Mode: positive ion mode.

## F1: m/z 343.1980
mz[84.044]=14 [C4H6NO+];
mz[84.079]=8;
mz[86.096]=51 [C5H12N+];
mz[87.100]=8;
mz[96.045]=11 [C5H6NO+];
mz[102.055]=23 [C4H8NO2+];
mz[116.071]=100 [C5H10NO2+];
mz[127.088]=77;
mz[129.101]=17;
mz[130.049]=9;
mz[155.083]=43;
mz[157.099]=10;
mz[181.094]=15 [C4H13N4O4+];
mz[185.165]=17 [C10H21N2O+];
mz[187.108]=85 [C8H15N2O3+];
mz[188.109]=12;
mz[201.124]=62 [C9H17N2O3+];
mz[209.100]=9;
mz[227.103]=50 [C10H15N2O4+];
mz[229.120]=8;
mz[244.130]=21 [C10H18N3O4+];
mz[254.152]=10
Which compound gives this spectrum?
Ion C15H27N4O5+, likely [M+H]+ of C15H26N4O5; structure open. Elutes at 1.4 min.

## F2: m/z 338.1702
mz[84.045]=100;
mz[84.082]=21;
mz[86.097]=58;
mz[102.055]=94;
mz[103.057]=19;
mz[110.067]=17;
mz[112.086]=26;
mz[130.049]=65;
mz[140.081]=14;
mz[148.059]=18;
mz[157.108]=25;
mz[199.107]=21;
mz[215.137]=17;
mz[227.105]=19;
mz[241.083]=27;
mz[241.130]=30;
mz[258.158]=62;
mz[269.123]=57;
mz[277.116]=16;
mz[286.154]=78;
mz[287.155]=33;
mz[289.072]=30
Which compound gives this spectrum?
By mass alone: 157.108 C6H13N4O+, 130.049 C5H8NO3+, 102.055 C4H8NO2+, 86.097 C5H12N+, 84.082 C5H10N+, 84.045 C4H6NO+. No formula scored well. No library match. Elutes at 1.4 min.

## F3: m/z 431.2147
mz[86.058]=13;
mz[95.061]=11 [C5H7N2+];
mz[102.054]=9;
mz[110.072]=42;
mz[124.087]=14 [C6H10N3+];
mz[129.104]=16;
mz[130.049]=11;
mz[143.083]=15;
mz[147.076]=36 [C5H11N2O3+];
mz[152.082]=100 [C7H10N3O+];
mz[171.077]=52 [C7H11N2O3+];
mz[188.081]=9 [C10H10N3O+];
mz[216.081]=7;
mz[218.093]=9 [C11H12N3O2+];
mz[231.100]=9;
mz[236.102]=31 [C11H14N3O3+];
mz[254.115]=10 [C13H18O5+•];
mz[264.103]=9;
mz[269.162]=22;
mz[284.162]=8;
mz[311.172]=35;
mz[395.190]=12 [C18H27N4O6+]
What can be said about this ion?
Ion formula probably C18H31N4O8+. A better scan would help confirm this. Elutes at 1.4 min.

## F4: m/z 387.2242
mz[84.044]=26 [C4H6NO+];
mz[84.078]=8;
mz[86.097]=40 [C5H12N+];
mz[101.073]=9;
mz[102.055]=23 [C4H8NO2+];
mz[112.080]=6;
mz[127.085]=5;
mz[128.105]=7;
mz[130.054]=9;
mz[132.100]=7;
mz[143.119]=5 [C7H15N2O+];
mz[152.108]=7;
mz[173.129]=58 [C8H17N2O2+];
mz[187.068]=5;
mz[187.109]=100;
mz[188.114]=10;
mz[189.123]=6 [C8H17N2O3+];
mz[195.081]=5 [C14H11O+];
mz[197.130]=16 [C10H17N2O2+];
mz[215.138]=34 [C10H19N2O3+];
mz[237.128]=5;
mz[245.064]=6
Which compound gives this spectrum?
Ion formula probably C17H31N4O6+. Elutes at 1.3 min.

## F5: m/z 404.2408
mz[82.064]=17 [C5H8N+];
mz[84.081]=23 [C5H10N+];
mz[86.097]=47 [C5H12N+];
mz[110.071]=17 [C5H8N3+];
mz[126.055]=13 [C6H8NO2+];
mz[127.087]=11 [C6H11N2O+];
mz[130.111]=13;
mz[141.101]=19;
mz[147.075]=13;
mz[156.078]=13;
mz[195.149]=100 [C11H19N2O+];
mz[196.154]=16;
mz[197.165]=19 [C11H21N2O+];
mz[199.107]=14 [C9H15N2O3+];
mz[221.126]=14;
mz[223.145]=81 [C12H19N2O2+];
mz[225.160]=33 [C12H21N2O2+];
mz[254.189]=17;
mz[308.197]=14 [C16H26N3O3+];
mz[320.197]=86 [C17H26N3O3+];
mz[332.202]=12;
mz[386.238]=12
Which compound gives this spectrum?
Ion C18H34N3O7+, likely [M+H]+ of C18H33N3O7; structure open. A better scan would help confirm this. Elutes at 1.3 min.

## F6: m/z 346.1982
mz[84.045]=7 [C4H6NO+];
mz[86.095]=55 [C5H12N+];
mz[102.053]=23;
mz[116.071]=82 [C5H10NO2+];
mz[173.129]=8 [C8H17N2O2+];
mz[181.099]=8;
mz[183.116]=6 [C14H15+];
mz[185.165]=42 [C10H21N2O+];
mz[186.171]=7;
mz[187.110]=8;
mz[188.110]=6;
mz[201.124]=100 [C9H17N2O3+];
mz[202.127]=6;
mz[209.095]=9;
mz[213.167]=7;
mz[227.104]=45 [C10H15N2O4+];
mz[228.105]=9;
mz[229.118]=31 [C10H17N2O4+];
mz[235.144]=6 [C13H19N2O2+];
mz[245.112]=8 [C10H17N2O5+];
mz[247.129]=10 [C10H19N2O5+];
mz[271.054]=6
Best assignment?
Ion C15H28N3O6+, likely [M+H]+ of C15H27N3O6; structure open. Elutes at 1.4 min.

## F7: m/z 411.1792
mz[84.080]=44;
mz[97.029]=14 [C5H5O2+];
mz[129.102]=18 [C6H13N2O+];
mz[144.066]=14 [C6H10NO3+];
mz[150.092]=56 [C9H12NO+];
mz[154.086]=19 [C8H12NO2+];
mz[155.092]=13;
mz[164.108]=13 [C10H14NO+];
mz[166.086]=20 [C9H12NO2+];
mz[180.101]=31 [C10H14NO2+];
mz[182.118]=21 [C10H16NO2+];
mz[198.114]=53 [C13H14N2+•];
mz[209.099]=14 [C12H17OS+];
mz[214.130]=13;
mz[216.124]=100 [C13H16N2O+•];
mz[249.122]=17 [C13H17N2O3+];
mz[276.090]=29 [C11H18NO5S+];
mz[327.138]=69 [C15H23N2O4S+];
mz[357.146]=30;
mz[358.154]=15 [C13H28NO8S+];
mz[375.154]=36;
mz[409.199]=18
Identity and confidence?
Ion C16H31N2O8S+, likely [M+H]+ of C16H30N2O8S; structure open. A better scan would help confirm this. Elutes at 1.4 min.
Candidates for C16H30N2O8S [M+H]+, with the chance of each: 0.08 CSCCC(NC(=O)C(NCC(=O)C(O)C(O)C(O)CO)C(C)C)C(=O)O (in silico); 0.03 CSCCC(NC(=O)C(NCC1(O)OCC(O)C(O)C1O)C(C)C)C(=O)O (in silico); 0.89 none of these

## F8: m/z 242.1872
mz[83.060]=15 [C4H7N2+];
mz[84.042]=15;
mz[84.081]=53 [C5H10N+];
mz[85.039]=32 [C3H5N2O+];
mz[86.098]=51;
mz[96.082]=20 [C6H10N+];
mz[98.096]=14 [C6H12N+];
mz[110.070]=15;
mz[112.079]=27;
mz[113.033]=26;
mz[113.107]=20 [C6H13N2+];
mz[124.077]=13;
mz[129.102]=17 [C6H13N2O+];
mz[141.102]=57 [C7H13N2O+];
mz[152.143]=27 [C10H18N+];
mz[170.104]=13;
mz[180.142]=14;
mz[181.095]=32;
mz[184.120]=12;
mz[197.165]=41 [C11H21N2O+];
mz[225.161]=100;
mz[242.188]=20 [precursor]
Which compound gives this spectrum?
The ion is C12H24N3O2+. A better scan would help confirm this. Elutes at 1.3 min.
Candidates for C12H23N3O2 [M+H]+, with the chance of each: 0.12 3-(4-aminobutyl)-6-(2-methylpropyl)piperazine-2,5-dione, CC(C)CC1NC(=O)C(CCCCN)NC1=O; 0.88 none of these

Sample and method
Source given for the study: multiple bacteria species
MS platform: maXis
Extract: methanol
Medium: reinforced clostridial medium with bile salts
Time: 72 h anaerobic incubation
Method: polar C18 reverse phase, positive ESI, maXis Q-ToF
Strain: Peptostreptococcaceae sp. AS15
Material: bacterial culture
Dataset: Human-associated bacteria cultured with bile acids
